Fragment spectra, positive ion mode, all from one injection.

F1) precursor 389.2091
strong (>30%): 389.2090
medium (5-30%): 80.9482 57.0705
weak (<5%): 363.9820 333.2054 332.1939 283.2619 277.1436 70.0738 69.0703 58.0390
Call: Composition C24H30NaO3+; not identified further. This ion alone may not settle the call. RT = 5.6 min

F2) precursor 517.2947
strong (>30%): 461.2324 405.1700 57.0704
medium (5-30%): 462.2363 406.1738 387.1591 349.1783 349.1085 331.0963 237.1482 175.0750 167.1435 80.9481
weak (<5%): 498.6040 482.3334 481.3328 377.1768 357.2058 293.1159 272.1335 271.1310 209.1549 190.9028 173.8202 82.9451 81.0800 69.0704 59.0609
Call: Best ion formula, uncertain: C33H41O5+. RT = 5.7 min.
Annotated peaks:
  461.2324 C29H33O5+
  405.1700 C25H25O5+
  387.1591 C25H23O4+
  349.1783 C23H25O3+
  349.1085 C21H17O5+
  331.0963 C21H15O4+
  237.1482 C14H21O3+
  175.0750 C11H11O2+
  167.1435 C11H19O+
  57.0704 C4H9+

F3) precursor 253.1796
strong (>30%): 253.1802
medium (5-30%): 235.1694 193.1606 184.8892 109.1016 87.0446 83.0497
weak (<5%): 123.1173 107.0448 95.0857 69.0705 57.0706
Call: Composition C15H25O3+; not identified further. RT = 5.7 min.
Annotated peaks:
  253.1802 C15H25O3+ precursor
  235.1694 C15H23O2+
  123.1173 C9H15+
  109.1016 C8H13+
  95.0857 C7H11+
  87.0446 C4H7O2+
  83.0497 C5H7O+
  69.0705 C5H9+
  57.0706 C4H9+
Possible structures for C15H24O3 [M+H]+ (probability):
  CC1=C(CCC(O)=CCC(=O)O)C(C)(C)CCC1 10%
  CC(C)=CCCC(C)=CC(=O)OCC1(CO)CC1 7%
  other 83%

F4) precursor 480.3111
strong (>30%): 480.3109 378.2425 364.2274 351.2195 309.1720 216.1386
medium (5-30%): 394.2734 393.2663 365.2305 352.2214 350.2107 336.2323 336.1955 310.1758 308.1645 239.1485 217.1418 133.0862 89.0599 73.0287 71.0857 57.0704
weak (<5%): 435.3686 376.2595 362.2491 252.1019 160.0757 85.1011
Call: Ion C30H42NO4+, likely [M+H]+ of C30H41NO4; structure open. RT = 5.8 min.
Annotated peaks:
  480.3109 C30H42NO4+ precursor
  394.2734 C26H36NO2+
  393.2663 C26H35NO2+•
  378.2425 C25H32NO2+
  364.2274 C24H30NO2+
  351.2195 C23H29NO2+•
  350.2107 C23H28NO2+
  336.2323 C23H30NO+
  336.1955 C22H26NO2+
  309.1720 C20H23NO2+•
  308.1645 C20H22NO2+
  216.1386 C14H18NO+
  73.0287 C3H5O2+
  71.0857 C5H11+
  57.0704 C4H9+

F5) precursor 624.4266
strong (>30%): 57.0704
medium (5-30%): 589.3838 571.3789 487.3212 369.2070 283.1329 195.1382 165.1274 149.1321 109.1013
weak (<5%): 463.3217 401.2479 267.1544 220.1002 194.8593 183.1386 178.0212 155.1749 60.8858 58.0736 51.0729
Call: Low-mass fragments fit 149.1321 C11H17+, 109.1013 C8H13+, 57.0704 C4H9+. RT = 5.9 min

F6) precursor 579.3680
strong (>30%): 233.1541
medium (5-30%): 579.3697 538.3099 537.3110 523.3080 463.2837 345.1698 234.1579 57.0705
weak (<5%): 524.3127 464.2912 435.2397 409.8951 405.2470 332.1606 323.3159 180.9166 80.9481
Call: Neutral losses: C4H8 to 523.3080. Low-mass fragments fit 57.0705 C4H9+. RT = 5.9 min

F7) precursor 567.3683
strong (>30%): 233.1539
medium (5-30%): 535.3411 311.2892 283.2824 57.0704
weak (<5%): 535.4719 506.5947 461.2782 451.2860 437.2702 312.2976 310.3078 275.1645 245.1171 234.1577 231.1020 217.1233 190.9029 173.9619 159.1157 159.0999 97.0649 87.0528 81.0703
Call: Neutral losses: CH4O to 535.3411. Low-mass fragments fit 57.0704 C4H9+. RT = 6.0 min

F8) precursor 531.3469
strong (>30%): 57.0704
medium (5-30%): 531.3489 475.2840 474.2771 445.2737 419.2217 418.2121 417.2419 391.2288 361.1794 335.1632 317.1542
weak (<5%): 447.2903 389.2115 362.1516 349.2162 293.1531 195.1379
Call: Neutral losses: C4H8 to 475.2840. Candidate ion formulas, none certain: C35H47O4+ (98% of fragment height). Assuming C35H47O4+: peaks explained: 475.2840 C31H39O4+, 445.2737 C30H37O3+, 419.2217 C27H31O4+, 417.2419 C28H33O3+, 391.2288 C26H31O3+, 361.1794 C24H25O3+, 335.1632 C22H23O3+, 317.1542 C22H21O2+, 57.0704 C4H9+. RT = 6.1 min

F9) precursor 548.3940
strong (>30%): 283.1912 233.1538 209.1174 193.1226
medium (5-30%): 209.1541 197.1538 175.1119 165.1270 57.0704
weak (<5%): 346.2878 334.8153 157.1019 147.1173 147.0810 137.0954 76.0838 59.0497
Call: Candidate ion formulas, none certain: C32H54NO6+ (95% of fragment height). Assuming C32H54NO6+: main product ions: 283.1912 C16H27O4+, 233.1538 C15H21O2+, 209.1541 C13H21O2+, 209.1174 C12H17O3+, 197.1538 C12H21O2+, 193.1226 C12H17O2+, 175.1119 C12H15O+, 165.1270 C11H17O+, 157.1019 C12H13+, 147.1173 C11H15+, 147.0810 C10H11O+, 137.0954 C9H13O+, 57.0704 C4H9+. RT = 6.2 min

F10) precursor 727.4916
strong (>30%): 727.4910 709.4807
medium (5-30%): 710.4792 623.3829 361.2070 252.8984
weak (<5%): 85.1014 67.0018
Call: Best ion formula, uncertain: C45H68NaO6+. RT = 6.3 min.
Annotated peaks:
  727.4910 C45H68NaO6+ precursor
  709.4807 C45H66NaO5+
  85.1014 C6H13+
  67.0018 H3O4+
Possible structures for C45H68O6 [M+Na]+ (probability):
  CCCC1C2(O)CC3CCC4CC5(C)C6CC(C)(C(=O)O)CCC6(C)CCC5(C)C5CCC1(C(Cc1ccc(CCOC)cc1)O2)C3(CO)C45C 10%
  other 90%

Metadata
Source given for the study: environmental samples
Acquired on: Q Exactive
Study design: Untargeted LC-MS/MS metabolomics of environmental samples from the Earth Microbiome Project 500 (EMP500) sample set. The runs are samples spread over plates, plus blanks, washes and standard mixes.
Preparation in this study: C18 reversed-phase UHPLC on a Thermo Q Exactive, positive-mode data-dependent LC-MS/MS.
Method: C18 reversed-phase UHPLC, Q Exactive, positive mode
Study: EMP 500 Metabolomics
